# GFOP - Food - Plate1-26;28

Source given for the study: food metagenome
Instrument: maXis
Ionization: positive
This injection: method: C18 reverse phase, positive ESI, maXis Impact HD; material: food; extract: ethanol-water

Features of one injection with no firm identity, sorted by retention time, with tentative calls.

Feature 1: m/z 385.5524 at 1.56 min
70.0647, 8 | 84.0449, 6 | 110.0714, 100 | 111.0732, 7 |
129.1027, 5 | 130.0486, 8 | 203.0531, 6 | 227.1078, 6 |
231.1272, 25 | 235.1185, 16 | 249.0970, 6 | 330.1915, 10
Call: By mass alone: 129.1027 C6H13N2O+, 110.0714 C5H8N3+, 84.0449 C4H6NO+, 70.0647 C4H8N+. Possible markers: 110.0714 (histidine immonium).

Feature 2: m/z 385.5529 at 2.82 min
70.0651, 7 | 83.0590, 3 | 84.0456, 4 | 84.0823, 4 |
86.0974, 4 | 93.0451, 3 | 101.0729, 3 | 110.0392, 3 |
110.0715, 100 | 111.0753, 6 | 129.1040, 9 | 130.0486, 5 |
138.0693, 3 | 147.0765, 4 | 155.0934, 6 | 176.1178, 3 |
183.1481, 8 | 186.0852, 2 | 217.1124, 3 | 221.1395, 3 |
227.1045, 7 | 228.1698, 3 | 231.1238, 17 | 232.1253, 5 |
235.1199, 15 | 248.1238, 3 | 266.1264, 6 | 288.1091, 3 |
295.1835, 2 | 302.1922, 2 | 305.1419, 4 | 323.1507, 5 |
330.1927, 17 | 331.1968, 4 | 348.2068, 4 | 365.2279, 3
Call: By mass alone: 155.0934 C6H11N4O+, 110.0715 C5H8N3+, 70.0651 C4H8N+. Possible markers: 110.0715 (histidine immonium).

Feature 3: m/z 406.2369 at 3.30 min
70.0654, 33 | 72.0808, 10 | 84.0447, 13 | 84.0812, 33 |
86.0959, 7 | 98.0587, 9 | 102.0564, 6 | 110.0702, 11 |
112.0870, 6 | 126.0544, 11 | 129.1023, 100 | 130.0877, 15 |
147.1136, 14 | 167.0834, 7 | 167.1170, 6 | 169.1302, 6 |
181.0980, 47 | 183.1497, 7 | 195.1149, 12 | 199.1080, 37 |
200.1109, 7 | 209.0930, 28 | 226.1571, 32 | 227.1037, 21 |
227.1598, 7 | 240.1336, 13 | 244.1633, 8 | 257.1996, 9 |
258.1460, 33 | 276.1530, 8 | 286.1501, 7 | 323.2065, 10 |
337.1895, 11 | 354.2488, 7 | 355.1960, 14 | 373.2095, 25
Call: By mass alone: 129.1023 C6H13N2O+, 112.0870 C5H10N3+, 84.0812 C5H10N+, 84.0447 C4H6NO+, 72.0808 C4H10N+, 70.0654 C4H8N+. Possible markers: 84.0812 (lysine or pipecolate immonium), 70.0654 (proline immonium).

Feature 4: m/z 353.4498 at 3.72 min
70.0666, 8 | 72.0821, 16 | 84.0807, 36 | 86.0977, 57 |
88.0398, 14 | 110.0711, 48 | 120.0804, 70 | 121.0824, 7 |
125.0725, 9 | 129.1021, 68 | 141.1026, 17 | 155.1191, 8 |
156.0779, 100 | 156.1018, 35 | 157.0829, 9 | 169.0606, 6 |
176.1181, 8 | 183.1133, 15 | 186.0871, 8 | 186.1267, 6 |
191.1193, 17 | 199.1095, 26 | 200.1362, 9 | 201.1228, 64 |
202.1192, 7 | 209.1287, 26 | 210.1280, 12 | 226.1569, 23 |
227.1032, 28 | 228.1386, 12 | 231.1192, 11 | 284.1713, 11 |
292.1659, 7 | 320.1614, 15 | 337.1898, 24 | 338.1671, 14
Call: By mass alone: 141.1026 C7H13N2O+, 129.1021 C6H13N2O+, 120.0804 C8H10N+, 110.0711 C5H8N3+, 88.0398 C3H6NO2+, 84.0807 C5H10N+. Possible markers: 120.0804 (phenylalanine immonium), 110.0711 (histidine immonium), 84.0807 (lysine or pipecolate immonium).

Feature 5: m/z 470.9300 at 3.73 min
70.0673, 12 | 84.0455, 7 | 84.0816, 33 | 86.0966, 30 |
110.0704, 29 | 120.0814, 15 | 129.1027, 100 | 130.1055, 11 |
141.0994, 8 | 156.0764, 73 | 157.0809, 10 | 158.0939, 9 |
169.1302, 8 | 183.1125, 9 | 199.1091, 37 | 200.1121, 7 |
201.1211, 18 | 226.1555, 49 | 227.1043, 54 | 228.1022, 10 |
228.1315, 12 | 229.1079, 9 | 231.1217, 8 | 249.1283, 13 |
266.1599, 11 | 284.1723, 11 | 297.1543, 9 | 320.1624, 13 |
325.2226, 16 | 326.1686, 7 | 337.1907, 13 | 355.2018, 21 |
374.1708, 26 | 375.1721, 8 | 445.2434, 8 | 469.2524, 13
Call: By mass alone: 156.0764 C6H10N3O2+, 129.1027 C6H13N2O+, 120.0814 C8H10N+, 86.0966 C5H12N+. Possible markers: 120.0814 (phenylalanine immonium), 86.0966 (leucine or isoleucine immonium).

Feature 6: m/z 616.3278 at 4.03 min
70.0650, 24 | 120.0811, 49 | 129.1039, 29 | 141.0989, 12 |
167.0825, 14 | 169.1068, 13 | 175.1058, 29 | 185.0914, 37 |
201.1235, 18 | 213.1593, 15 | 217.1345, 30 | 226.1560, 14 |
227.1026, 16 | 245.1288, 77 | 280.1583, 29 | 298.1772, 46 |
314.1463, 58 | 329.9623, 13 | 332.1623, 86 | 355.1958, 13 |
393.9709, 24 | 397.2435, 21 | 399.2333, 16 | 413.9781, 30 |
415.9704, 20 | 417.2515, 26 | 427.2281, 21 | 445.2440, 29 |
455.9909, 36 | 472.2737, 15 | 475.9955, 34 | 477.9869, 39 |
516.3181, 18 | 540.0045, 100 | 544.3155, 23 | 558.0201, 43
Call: By mass alone: 120.0811 C8H10N+, 70.0650 C4H8N+. Possible markers: 120.0811 (phenylalanine immonium), 70.0650 (proline immonium).

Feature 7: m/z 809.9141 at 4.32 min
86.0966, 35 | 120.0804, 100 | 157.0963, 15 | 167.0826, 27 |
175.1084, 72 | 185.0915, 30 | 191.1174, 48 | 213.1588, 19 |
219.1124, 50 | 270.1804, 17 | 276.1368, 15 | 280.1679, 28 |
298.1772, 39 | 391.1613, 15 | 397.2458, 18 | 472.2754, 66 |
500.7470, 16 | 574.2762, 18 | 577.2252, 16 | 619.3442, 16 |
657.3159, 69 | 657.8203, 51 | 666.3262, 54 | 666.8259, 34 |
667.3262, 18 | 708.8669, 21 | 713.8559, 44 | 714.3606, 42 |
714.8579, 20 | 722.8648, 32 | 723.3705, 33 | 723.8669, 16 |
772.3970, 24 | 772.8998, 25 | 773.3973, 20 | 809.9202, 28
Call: By mass alone: 120.0804 C8H10N+, 86.0966 C5H12N+. Possible markers: 120.0804 (phenylalanine immonium), 86.0966 (leucine or isoleucine immonium).

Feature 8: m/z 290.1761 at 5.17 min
112.0779, 3 | 117.0677, 3 | 122.0323, 3 | 135.0432, 3 |
137.0601, 100 C8H9O2+ | 138.0629, 7 | 138.0909, 15 C8H12NO+ | 149.0130, 3 |
154.1212, 5 | 163.0790, 4 | 290.1761, 22 C17H24NO3+ (precursor)
Call: Tentative composition C17H24NO3+. A better scan would help confirm this.

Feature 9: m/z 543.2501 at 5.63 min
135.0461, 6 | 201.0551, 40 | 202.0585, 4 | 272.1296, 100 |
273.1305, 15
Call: Ion formula C32H35N2O6+; adduct and structure open.

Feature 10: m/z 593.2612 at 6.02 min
308.1263, 100 C17H19NNaO3+ | 309.1294, 19 | 310.1328, 2 | 326.1367, 11 C17H21NNaO4+ |
327.1397, 2
Call: Tentative composition C34H38N2NaO6+. A better scan would help confirm this.

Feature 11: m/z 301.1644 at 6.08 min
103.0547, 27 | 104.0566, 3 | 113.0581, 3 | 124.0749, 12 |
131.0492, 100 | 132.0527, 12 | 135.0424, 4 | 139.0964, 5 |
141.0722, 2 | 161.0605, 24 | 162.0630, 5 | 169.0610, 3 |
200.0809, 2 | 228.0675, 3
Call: By mass alone: 103.0547 C8H7+. Candidate ion formulas, none certain: C15H25O6+, score 0.22.

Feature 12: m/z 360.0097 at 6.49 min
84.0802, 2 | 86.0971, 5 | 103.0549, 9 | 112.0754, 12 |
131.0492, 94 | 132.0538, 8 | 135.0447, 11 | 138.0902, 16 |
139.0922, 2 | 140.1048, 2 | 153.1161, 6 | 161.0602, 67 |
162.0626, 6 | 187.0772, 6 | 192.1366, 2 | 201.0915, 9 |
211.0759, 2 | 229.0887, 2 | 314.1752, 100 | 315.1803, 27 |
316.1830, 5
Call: By mass alone: 112.0754 C6H10NO+, 103.0549 C8H7+.

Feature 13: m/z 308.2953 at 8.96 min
83.0867, 5 | 95.0849, 5 C7H11+ | 154.1234, 7 C9H16NO+ | 184.2028, 6 |
252.2326, 17 C16H30NO+ | 308.2948, 100 C20H38NO+ (precursor)
Call: Likely formula C20H37NO ([M+H]+, ion C20H38NO+).

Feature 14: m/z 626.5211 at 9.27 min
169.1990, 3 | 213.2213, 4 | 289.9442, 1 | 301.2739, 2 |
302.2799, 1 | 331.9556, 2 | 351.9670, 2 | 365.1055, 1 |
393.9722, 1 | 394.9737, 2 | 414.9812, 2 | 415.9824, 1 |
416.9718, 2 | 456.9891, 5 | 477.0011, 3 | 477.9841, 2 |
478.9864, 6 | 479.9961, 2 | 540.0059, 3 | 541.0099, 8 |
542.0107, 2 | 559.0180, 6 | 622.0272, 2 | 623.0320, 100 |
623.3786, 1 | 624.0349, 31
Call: Tentative composition C33H72NO9+. Some main peaks are unassigned, so the spectrum may be mixed.
